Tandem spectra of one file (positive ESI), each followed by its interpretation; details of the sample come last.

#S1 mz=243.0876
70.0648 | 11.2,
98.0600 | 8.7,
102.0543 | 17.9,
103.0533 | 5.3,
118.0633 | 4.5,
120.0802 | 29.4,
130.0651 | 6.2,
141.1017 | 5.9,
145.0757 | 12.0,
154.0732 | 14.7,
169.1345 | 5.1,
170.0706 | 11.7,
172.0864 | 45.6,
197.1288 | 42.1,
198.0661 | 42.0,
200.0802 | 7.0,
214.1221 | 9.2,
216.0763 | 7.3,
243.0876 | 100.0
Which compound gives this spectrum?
C12H10N4O2, seen as [M+H]+; assigned to lumichrome, Cc1cc2nc3[nH]c(=O)[nH]c(=O)c3nc2cc1C. RT 4.7 min.

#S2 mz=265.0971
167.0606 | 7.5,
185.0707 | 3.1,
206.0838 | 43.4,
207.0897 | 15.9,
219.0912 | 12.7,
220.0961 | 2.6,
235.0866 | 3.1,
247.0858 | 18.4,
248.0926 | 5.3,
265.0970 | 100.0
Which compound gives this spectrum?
[M+H]+ of C16H12N2O2, probably Perlolyrine, OCc1ccc(-c2nccc3c2[nH]c2ccccc23)o1. Estimated probability 0.74. RT 4.8 min.
Chance of each structure for C16H12N2O2 [M+H]+: Perlolyrine, OCc1ccc(-c2nccc3c2[nH]c2ccccc23)o1 74%; not listed 26%
Peaks: 167.0606 C11H7N2+; 185.0707 C11H9N2O+; 206.0838 C14H10N2+•; 219.0912 C15H11N2+; 235.0866 C15H11N2O+; 247.0858 C16H11N2O+; 265.0970 precursor

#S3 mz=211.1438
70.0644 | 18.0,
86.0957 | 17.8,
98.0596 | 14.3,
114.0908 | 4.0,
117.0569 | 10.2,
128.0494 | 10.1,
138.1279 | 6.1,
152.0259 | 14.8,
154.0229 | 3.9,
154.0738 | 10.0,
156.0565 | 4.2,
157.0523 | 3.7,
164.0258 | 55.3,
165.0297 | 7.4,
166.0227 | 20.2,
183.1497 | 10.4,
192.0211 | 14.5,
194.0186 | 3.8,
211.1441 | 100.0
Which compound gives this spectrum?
Ion formula C11H19N2O2+; adduct and structure open. RT 5.4 min.

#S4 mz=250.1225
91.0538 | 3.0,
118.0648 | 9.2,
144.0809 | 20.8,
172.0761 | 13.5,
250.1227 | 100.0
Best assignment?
Likely formula C17H15NO ([M+H]+, ion C17H16NO+). Estimated probability 0.89. RT 6.5 min.
Peaks: 91.0538 C7H7+; 118.0648 C8H8N+; 144.0809 C10H10N+; 172.0761 C11H10NO+; 250.1227 precursor

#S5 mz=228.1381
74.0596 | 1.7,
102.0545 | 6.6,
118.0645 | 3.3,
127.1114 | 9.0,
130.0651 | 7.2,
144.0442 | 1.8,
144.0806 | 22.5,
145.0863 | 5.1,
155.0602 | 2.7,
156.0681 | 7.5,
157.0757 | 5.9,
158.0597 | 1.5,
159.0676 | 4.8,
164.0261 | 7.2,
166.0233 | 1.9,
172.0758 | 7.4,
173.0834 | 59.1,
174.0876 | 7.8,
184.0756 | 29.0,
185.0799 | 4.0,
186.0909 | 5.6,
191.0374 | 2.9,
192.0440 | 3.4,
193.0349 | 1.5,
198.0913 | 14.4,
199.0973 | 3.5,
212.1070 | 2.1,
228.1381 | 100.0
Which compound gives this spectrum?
Losses from the precursor: C4H8 to 172.0758. Formula candidates: C15H18NO+, score 0.89. The first would be C15H17NO as [M+H]+. Assuming C15H18NO+: main product ions: 198.0913 C13H12NO+, 186.0909 C12H12NO+, 184.0756 C12H10NO+, 172.0758 C11H10NO+, 144.0806 C10H10N+, 130.0651 C9H8N+, 118.0645 C8H8N+. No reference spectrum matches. RT 6.9 min.

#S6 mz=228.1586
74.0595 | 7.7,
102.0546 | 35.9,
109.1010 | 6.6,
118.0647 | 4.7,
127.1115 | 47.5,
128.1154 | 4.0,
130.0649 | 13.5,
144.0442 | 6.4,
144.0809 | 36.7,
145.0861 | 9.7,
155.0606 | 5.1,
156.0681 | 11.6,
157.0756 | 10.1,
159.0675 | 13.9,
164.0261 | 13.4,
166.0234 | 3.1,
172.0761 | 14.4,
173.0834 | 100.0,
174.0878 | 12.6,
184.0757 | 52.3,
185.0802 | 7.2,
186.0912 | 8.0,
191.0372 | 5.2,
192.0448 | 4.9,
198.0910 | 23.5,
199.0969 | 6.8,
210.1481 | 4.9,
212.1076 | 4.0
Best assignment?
Fragments with one fitting formula: 109.1010 C8H13+, 102.0546 C4H8NO2+, 74.0595 C3H8NO+. No formula scored well. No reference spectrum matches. RT 7.0 min.

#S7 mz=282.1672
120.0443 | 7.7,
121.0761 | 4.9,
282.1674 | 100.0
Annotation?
Best ion formula, uncertain: C13H25NNaO4+. This ion alone may not settle the call. Estimated probability 0.73. RT 7.0 min.
Peaks: 120.0443 C7H6NO+; 282.1674 precursor

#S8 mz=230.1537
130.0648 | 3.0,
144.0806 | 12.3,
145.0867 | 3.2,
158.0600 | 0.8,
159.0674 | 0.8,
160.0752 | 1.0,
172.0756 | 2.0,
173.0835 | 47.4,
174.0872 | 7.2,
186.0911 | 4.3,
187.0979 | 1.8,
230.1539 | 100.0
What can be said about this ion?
[M+H]+ of C15H19NO; best candidate, uncertain: 3-Methyl-2-pentyl-1H-quinolin-4-one, CCCCCc1[nH]c2ccccc2c(=O)c1C. Estimated probability 0.62. RT 7.2 min.
Chance of each structure for C15H19NO [M+H]+: 3-Methyl-2-pentyl-1H-quinolin-4-one, CCCCCc1[nH]c2ccccc2c(=O)c1C 62%; 1-Methyl-2-pentyl-4(1H)-quinolinone, CCCCCc1cc(=O)c2ccccc2n1C 4%; 2-methyl-3-pentyl-1H-quinolin-4-one, CCCCCc1c(C)[nH]c2ccccc2c1=O 4%; not listed 30%
Peaks: 130.0648 C9H8N+; 144.0806 C10H10N+; 172.0756 C11H10NO+; 173.0835 C11H11NO+•; 186.0911 C12H12NO+; 230.1539 precursor

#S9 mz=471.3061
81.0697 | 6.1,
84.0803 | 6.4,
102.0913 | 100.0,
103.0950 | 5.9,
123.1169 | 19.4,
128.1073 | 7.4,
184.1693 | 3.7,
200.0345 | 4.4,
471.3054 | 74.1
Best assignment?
Best ion formula, uncertain: C24H43N2O7+. Estimated probability 0.80. RT 7.5 min.
Peaks: 81.0697 C6H9+; 84.0803 C5H10N+; 102.0913 C5H12NO+; 123.1169 C9H15+; 128.1073 C7H14NO+; 200.0345 C11H6NO3+; 471.3054 precursor

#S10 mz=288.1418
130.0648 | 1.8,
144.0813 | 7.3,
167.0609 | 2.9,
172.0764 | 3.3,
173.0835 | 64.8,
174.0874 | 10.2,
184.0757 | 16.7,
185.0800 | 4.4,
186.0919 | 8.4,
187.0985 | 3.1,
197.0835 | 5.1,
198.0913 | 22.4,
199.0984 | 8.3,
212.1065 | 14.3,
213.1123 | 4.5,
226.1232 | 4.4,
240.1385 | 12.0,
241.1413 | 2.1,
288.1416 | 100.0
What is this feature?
Losses from the precursor: CH4S to 240.1385. Formula candidates: C17H22NOS+, score 0.80. The first would be C17H21NOS as [M+H]+. Assuming C17H22NOS+: fragment formulas: 240.1385 C16H18NO+, 226.1232 C15H16NO+, 212.1065 C14H14NO+, 198.0913 C13H12NO+, 186.0919 C12H12NO+, 184.0757 C12H10NO+, 172.0764 C11H10NO+, 144.0813 C10H10N+. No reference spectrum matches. RT 7.7 min.

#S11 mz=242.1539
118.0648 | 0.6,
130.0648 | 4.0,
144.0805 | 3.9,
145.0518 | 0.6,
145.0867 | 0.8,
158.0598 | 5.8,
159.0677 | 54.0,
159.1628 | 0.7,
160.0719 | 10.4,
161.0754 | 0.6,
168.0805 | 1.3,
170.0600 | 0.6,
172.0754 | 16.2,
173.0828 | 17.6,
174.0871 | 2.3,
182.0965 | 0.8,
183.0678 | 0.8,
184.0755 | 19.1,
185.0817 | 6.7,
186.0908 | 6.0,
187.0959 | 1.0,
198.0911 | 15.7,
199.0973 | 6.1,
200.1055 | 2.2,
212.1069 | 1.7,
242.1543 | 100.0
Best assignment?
Losses from the precursor: C4H8 to 186.0908. Formula candidates: C16H20NO+, score 0.90. The first would be C16H19NO as [M+H]+. Assuming C16H20NO+: main product ions: 198.0911 C13H12NO+, 186.0908 C12H12NO+, 184.0755 C12H10NO+, 172.0754 C11H10NO+, 158.0598 C10H8NO+, 144.0805 C10H10N+, 130.0648 C9H8N+. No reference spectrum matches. RT 7.8 min.

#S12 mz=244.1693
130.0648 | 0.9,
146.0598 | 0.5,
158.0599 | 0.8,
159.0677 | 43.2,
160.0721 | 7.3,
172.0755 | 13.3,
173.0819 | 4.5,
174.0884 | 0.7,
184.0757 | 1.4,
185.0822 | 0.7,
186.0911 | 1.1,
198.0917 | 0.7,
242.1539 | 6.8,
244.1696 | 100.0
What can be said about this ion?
[M+H]+ of C16H21NO; probably HHQ, CCCCCCCc1cc(=O)c2ccccc2[nH]1 or a near isomer. Class: Quinolines and derivatives. Estimated probability 0.82. RT 8.1 min.
Chance of each structure for C16H21NO [M+H]+: HHQ, CCCCCCCc1cc(=O)c2ccccc2[nH]1 49%; not listed 51%
Peaks: 159.0677 C10H9NO+•; 172.0755 C11H10NO+; 244.1696 precursor

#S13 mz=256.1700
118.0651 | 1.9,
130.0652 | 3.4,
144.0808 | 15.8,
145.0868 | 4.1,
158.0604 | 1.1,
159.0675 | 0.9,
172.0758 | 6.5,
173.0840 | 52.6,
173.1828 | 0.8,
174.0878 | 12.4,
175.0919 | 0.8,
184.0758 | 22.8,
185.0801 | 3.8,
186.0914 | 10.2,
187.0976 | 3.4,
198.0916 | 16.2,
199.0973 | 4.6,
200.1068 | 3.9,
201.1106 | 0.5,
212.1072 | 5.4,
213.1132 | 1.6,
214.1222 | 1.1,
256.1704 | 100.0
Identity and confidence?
Formula candidates: C17H22NO+, score 0.86. The first would be C17H21NO as [M+H]+. Assuming C17H22NO+: assigned ions: 212.1072 C14H14NO+, 200.1068 C13H14NO+, 198.0916 C13H12NO+, 186.0914 C12H12NO+, 184.0758 C12H10NO+, 172.0758 C11H10NO+, 144.0808 C10H10N+, 130.0652 C9H8N+. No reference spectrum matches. RT 8.7 min.

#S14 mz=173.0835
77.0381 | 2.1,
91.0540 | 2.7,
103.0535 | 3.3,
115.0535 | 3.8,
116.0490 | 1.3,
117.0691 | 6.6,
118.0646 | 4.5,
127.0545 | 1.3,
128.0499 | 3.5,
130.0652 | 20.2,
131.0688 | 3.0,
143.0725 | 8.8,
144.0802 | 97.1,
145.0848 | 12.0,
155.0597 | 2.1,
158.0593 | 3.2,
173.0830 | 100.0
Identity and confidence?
Fragments with one fitting formula: 144.0802 C10H10N+, 130.0652 C9H8N+, 117.0691 C9H9+. No formula scored well. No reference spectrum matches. RT 8.9 min.

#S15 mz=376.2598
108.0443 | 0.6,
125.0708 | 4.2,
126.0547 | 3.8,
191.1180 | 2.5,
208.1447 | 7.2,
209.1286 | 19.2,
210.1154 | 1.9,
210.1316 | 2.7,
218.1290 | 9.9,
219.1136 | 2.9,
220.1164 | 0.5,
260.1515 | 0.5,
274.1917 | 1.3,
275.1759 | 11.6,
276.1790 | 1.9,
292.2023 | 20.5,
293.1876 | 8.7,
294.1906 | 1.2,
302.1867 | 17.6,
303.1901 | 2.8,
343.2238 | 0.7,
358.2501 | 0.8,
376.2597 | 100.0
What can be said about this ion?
[M+H]+ of C21H33N3O3, probably CC(C)(C)C(=O)Nc1cc(NC(=O)C(C)(C)C)cc(NC(=O)C(C)(C)C)c1. Class: Benzene and substituted derivatives. Estimated probability 0.71. RT 9.0 min.
Chance of each structure for C21H33N3O3 [M+H]+: CC(C)(C)C(=O)Nc1cc(NC(=O)C(C)(C)C)cc(NC(=O)C(C)(C)C)c1 71%; not listed 29%
Peaks: 125.0708 C6H9N2O+; 126.0547 C6H8NO2+; 191.1180 C11H15N2O+; 208.1447 C11H18N3O+; 209.1286 C11H17N2O2+; 218.1290 C12H16N3O+; 219.1136 C12H15N2O2+; 274.1917 C16H24N3O+; 275.1759 C16H23N2O2+; 292.2023 C16H26N3O2+; 302.1867 C17H24N3O2+; 376.2597 precursor

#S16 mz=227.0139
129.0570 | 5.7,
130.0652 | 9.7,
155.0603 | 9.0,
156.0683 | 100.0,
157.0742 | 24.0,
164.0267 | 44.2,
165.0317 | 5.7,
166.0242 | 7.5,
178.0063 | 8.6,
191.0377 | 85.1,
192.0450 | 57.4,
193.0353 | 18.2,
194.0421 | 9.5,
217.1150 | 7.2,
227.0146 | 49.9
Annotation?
Likely formula C10H8Cl2N2 ([M+H]+, ion C10H9Cl2N2+). Estimated probability 0.99. RT 9.0 min.
Chance of each structure for C10H8Cl2N2 [M+H]+: aminopyrrolnitrin, Nc1c(Cl)cccc1-c1c[nH]cc1Cl 42%; not listed 58%
Peaks: 130.0652 C9H8N+; 164.0267 C9H7ClN+; 191.0377 C10H8ClN2+; 192.0450 C10H9ClN2+•; 227.0146 precursor

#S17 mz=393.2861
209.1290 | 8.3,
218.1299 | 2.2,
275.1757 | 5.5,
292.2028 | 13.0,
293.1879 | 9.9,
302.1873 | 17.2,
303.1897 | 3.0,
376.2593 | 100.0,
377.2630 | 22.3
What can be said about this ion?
[M+NH4]+ of C21H33N3O3; best candidate, uncertain: CC(C)(C)C(=O)Nc1cc(NC(=O)C(C)(C)C)cc(NC(=O)C(C)(C)C)c1. Estimated probability 0.51. RT 9.1 min.
Chance of each structure for C21H33N3O3 [M+NH4]+: CC(C)(C)C(=O)Nc1cc(NC(=O)C(C)(C)C)cc(NC(=O)C(C)(C)C)c1 51%; N-[3,5-bis(2-methylbutanoylamino)phenyl]-2-methylbutanamide, CCC(C)C(=O)Nc1cc(NC(=O)C(C)CC)cc(NC(=O)C(C)CC)c1 5%; not listed 44%
Peaks: 209.1290 C11H17N2O2+; 275.1757 C16H23N2O2+; 292.2028 C16H26N3O2+; 302.1873 C19H26O3+•; 376.2593 C21H34N3O3+

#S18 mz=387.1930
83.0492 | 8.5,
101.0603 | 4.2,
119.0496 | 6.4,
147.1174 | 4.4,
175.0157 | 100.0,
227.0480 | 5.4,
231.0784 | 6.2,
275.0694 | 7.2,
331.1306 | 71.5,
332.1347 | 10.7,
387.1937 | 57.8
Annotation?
Best ion formula, uncertain: C19H32O6P+. Estimated probability 0.66. RT 9.4 min.
Chance of each structure for C19H31O6P [M+H]+: CC(C)(C)c1ccc(OP2(=O)OCC(CO)(CO)CO2)c(C(C)(C)C)c1 (in silico) 18%; not listed 82%
Peaks: 83.0492 C5H7O+; 101.0603 C5H9O2+; 119.0496 C8H7O+; 147.1174 C11H15+; 175.0157 C6H8O4P+; 231.0784 C10H16O4P+; 275.0694 C11H16O6P+; 331.1306 C15H24O6P+; 387.1937 precursor

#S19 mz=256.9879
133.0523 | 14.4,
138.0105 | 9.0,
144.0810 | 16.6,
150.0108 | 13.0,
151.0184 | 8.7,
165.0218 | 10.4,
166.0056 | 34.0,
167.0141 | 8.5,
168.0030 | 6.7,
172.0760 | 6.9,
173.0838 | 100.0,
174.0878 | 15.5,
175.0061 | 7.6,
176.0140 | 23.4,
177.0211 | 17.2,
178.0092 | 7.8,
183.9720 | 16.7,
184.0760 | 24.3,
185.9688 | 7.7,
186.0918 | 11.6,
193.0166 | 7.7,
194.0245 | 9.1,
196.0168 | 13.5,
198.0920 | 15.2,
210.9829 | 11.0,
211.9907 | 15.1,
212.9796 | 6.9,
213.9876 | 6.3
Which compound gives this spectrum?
Likely formula C10H6Cl2N2O2 ([M+H]+, ion C10H7Cl2N2O2+). RT 9.9 min.

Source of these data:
Sample origin: Burkholderia
MS platform: impact
Run details: time: 48 h; strain: Burkholderia ambifaria H14274; extract: ethyl acetate; medium: LB
Study: Burkholderia trimethoprim LB
MassIVE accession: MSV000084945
